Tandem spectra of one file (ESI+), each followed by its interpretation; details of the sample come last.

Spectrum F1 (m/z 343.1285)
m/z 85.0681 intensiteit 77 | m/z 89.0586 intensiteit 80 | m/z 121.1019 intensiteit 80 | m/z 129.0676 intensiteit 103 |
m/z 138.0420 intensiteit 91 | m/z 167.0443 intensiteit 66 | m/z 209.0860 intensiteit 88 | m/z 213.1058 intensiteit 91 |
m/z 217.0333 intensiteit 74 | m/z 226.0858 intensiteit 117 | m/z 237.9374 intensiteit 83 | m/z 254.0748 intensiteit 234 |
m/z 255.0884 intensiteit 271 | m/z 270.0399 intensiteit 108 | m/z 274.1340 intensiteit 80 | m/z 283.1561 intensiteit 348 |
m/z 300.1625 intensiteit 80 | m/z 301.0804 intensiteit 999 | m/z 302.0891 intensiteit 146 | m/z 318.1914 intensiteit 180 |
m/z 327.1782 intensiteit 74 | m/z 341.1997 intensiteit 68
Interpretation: Neutral losses: C3H6 to 301.0804. Small ions: 89.0586 C4H9O2+. RT = 4.2 min

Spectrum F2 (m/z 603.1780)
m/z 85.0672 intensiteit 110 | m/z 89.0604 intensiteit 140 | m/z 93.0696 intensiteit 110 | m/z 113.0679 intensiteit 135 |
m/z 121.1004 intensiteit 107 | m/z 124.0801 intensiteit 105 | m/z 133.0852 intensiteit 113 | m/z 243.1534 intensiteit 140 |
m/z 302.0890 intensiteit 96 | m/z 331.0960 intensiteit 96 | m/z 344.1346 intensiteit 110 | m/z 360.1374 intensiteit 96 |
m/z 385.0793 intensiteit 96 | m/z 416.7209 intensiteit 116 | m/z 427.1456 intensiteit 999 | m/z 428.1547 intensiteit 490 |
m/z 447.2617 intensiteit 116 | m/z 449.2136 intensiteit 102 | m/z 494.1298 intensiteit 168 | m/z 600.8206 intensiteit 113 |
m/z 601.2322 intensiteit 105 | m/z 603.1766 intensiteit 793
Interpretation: Neutral losses: C6H8O6 to 427.1456. Small ions: 121.1004 C9H13+, 93.0696 C7H9+. RT = 4.3 min

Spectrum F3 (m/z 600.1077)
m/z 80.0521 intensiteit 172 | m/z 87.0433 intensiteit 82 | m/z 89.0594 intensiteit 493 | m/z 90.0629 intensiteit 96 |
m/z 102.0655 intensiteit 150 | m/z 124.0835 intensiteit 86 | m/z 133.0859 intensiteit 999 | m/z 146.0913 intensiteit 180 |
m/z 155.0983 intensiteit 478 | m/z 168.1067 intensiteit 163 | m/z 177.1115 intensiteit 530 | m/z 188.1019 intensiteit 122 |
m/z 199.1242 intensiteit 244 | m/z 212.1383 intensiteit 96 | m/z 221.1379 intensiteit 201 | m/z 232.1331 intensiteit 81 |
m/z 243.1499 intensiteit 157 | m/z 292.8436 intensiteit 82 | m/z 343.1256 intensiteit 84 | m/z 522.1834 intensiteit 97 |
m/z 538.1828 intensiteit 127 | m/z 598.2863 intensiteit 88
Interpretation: Small ions: 146.0913 C5H12N3O2+, 133.0859 C6H13O3+, 89.0594 C4H9O2+, 87.0433 C4H7O2+. Often a marker: 133.0859 (polyethylene glycol unit), 89.0594 (polyethylene glycol unit); isomers are possible. RT = 4.3 min

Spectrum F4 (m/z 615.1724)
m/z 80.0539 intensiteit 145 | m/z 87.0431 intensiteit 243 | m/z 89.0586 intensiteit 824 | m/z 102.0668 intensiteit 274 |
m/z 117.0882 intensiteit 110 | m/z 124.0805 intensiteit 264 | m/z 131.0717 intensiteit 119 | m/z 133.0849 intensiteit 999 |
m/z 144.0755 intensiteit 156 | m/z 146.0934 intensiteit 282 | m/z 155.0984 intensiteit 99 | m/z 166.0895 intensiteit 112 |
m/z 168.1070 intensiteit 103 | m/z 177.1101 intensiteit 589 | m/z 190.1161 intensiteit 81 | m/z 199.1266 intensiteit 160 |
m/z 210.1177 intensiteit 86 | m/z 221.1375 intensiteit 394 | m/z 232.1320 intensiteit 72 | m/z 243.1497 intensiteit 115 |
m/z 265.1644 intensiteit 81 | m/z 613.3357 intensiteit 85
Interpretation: Small ions: 144.0755 C5H10N3O2+, 89.0586 C4H9O2+, 87.0431 C4H7O2+. Often a marker: 89.0586 (polyethylene glycol unit); isomers are possible. RT = 4.4 min

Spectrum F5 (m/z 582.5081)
m/z 80.0523 intensiteit 88 | m/z 89.0588 intensiteit 936 | m/z 102.0675 intensiteit 173 | m/z 124.0800 intensiteit 232 |
m/z 133.0846 intensiteit 999 | m/z 134.0873 intensiteit 96 | m/z 144.0751 intensiteit 193 | m/z 146.0939 intensiteit 227 |
m/z 155.0998 intensiteit 108 | m/z 166.0915 intensiteit 182 | m/z 168.1079 intensiteit 182 | m/z 175.0921 intensiteit 85 |
m/z 177.1115 intensiteit 619 | m/z 188.1075 intensiteit 252 | m/z 199.1236 intensiteit 169 | m/z 210.1153 intensiteit 232 |
m/z 212.1298 intensiteit 84 | m/z 221.1405 intensiteit 315 | m/z 232.1306 intensiteit 228 = C14H18NO2+ | m/z 243.1509 intensiteit 96 |
m/z 309.1908 intensiteit 87 | m/z 547.3427 intensiteit 122
Interpretation: Tentative composition C35H68NO5+. RT = 4.5 min

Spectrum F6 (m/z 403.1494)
m/z 226.0863 intensiteit 198 = C14H12NO2+ | m/z 271.0823 intensiteit 353 = C15H13NO4+• | m/z 272.0905 intensiteit 47 = C15H14NO4+ | m/z 303.0724 intensiteit 43 |
m/z 317.0766 intensiteit 650 = C15H13N2O6+ | m/z 318.0789 intensiteit 116 | m/z 361.1029 intensiteit 812 = C17H17N2O7+ | m/z 362.1038 intensiteit 113 |
m/z 403.1494 intensiteit 999 = precursor
Interpretation: [M+H]+ of C20H22N2O7; best candidate, uncertain: Cc1nc(C)c(C(=O)OC(C)C)c(-c2cccc([N+](=O)[O-])c2)c1C(=O)OCCO. Likely class: Benzene and substituted derivatives. RT = 4.8 min.
Structure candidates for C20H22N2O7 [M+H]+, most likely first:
- Cc1nc(C)c(C(=O)OC(C)C)c(-c2cccc([N+](=O)[O-])c2)c1C(=O)OCCO 66%
- Cc1nc(C)c(C(=O)OC(C)C)c(-c2ccccc2[N+](=O)[O-])c1C(=O)OCCO 7%
- other 27%

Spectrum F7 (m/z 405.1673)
m/z 121.0297 intensiteit 77 | m/z 168.0801 intensiteit 92 = C12H10N+ | m/z 181.0874 intensiteit 69 | m/z 208.0742 intensiteit 72 = C14H10NO+ |
m/z 210.0953 intensiteit 151 = C7H16NO6+ | m/z 226.0844 intensiteit 86 = C14H12NO2+ | m/z 253.0732 intensiteit 110 = C15H11NO3+• | m/z 254.0819 intensiteit 172 = C18H10N2+• |
m/z 255.0849 intensiteit 219 = C12H15O6+ | m/z 256.0924 intensiteit 94 | m/z 271.0847 intensiteit 204 = C18H11N2O+ | m/z 283.0677 intensiteit 122 = C12H13NO7+• |
m/z 301.0817 intensiteit 999 = C15H13N2O5+ | m/z 302.0891 intensiteit 92 | m/z 317.0732 intensiteit 103 = C15H13N2O6+ | m/z 343.1290 intensiteit 794 = C18H19N2O5+ |
m/z 344.1271 intensiteit 124 | m/z 345.1085 intensiteit 335 | m/z 346.1123 intensiteit 85 | m/z 361.1036 intensiteit 287 |
m/z 403.1116 intensiteit 89 | m/z 403.1534 intensiteit 361
Interpretation: Ion C20H25N2O7+, likely [M+H]+ of C20H24N2O7; structure open. Likely class: Benzene and substituted derivatives. RT = 4.8 min.
Structure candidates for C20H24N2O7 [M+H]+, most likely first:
- CC1=C(C(=O)OCCO)C(c2cccc([N+](=O)[O-])c2)C(C(=O)OC(C)C)=C(C)N1 18%
- CCCOC(=O)C1=C(C)NC(C)=C(C(=O)OCCO)C1c1cccc([N+](=O)[O-])c1 (in silico) 3%
- other 79%

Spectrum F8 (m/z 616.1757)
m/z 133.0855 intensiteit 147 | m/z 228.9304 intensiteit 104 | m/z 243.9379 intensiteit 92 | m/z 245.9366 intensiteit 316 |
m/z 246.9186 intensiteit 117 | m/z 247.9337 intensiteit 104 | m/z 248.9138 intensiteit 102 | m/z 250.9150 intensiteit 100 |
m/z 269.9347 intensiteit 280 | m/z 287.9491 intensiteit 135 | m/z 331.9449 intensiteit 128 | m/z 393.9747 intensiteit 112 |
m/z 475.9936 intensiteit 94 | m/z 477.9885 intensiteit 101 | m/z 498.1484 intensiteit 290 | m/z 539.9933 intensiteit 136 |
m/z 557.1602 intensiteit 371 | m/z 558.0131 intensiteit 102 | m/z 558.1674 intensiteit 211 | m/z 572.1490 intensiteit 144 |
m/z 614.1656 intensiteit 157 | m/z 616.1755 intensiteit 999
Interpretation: Small ions: 133.0855 C6H13O3+. Often a marker: 133.0855 (polyethylene glycol unit); isomers are possible. RT = 5.8 min

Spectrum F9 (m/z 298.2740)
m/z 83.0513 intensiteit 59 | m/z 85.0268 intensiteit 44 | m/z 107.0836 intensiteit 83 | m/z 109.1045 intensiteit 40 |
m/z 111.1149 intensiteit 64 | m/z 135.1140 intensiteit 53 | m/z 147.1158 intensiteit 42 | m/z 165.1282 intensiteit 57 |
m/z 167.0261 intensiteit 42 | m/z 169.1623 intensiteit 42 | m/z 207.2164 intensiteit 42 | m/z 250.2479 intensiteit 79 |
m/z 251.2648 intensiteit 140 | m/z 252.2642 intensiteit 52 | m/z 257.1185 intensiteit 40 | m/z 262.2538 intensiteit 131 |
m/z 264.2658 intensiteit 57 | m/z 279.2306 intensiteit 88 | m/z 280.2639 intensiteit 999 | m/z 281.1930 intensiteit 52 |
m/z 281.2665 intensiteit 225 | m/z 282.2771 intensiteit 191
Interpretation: Ion formula C18H36NO2+; adduct and structure open. RT = 5.8 min

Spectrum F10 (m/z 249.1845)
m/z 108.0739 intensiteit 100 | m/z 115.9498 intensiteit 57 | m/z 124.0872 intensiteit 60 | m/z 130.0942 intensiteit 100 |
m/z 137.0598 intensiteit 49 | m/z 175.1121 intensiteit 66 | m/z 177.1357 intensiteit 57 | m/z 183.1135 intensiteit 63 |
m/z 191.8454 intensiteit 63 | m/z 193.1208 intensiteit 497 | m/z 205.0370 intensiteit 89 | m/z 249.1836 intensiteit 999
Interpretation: Tentative composition C16H25O2+. RT = 6.0 min

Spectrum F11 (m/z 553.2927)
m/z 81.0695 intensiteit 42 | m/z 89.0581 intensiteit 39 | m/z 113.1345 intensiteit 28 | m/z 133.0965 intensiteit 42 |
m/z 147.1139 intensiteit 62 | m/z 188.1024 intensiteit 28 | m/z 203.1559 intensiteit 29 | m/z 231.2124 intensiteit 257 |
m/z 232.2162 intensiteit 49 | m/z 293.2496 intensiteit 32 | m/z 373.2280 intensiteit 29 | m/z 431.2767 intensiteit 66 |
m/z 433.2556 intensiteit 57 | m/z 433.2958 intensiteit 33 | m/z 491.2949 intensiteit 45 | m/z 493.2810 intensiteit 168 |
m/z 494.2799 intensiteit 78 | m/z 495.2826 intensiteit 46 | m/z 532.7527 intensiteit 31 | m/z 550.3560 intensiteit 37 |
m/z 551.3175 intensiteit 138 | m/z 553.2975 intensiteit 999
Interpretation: Neutral losses: C6H12O6 to 373.2280. Small ions: 133.0965 C5H13N2O2+, 81.0695 C6H9+. RT = 6.7 min

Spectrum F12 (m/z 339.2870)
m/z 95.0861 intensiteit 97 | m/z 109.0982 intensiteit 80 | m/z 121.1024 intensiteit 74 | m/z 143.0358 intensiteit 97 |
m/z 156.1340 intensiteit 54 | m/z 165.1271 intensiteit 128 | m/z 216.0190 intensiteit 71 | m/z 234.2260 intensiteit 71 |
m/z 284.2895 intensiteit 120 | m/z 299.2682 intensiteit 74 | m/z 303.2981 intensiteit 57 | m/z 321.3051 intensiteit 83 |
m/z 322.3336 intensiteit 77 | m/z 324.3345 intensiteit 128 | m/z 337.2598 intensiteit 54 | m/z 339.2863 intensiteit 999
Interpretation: Ion formula C19H40NaO3+; adduct and structure open. This ion alone may not settle the call. RT = 7.8 min

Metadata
Sample origin: Homo sapiens
Instrument: maXis impact HD
Study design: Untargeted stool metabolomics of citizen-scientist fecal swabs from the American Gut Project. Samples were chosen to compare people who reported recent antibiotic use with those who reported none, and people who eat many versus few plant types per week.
Extract: 90% ethanol-water
Method: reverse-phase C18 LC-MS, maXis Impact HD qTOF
Material: stool (fecal swab)
Project: American Gut Phase 1 - Metabolomics
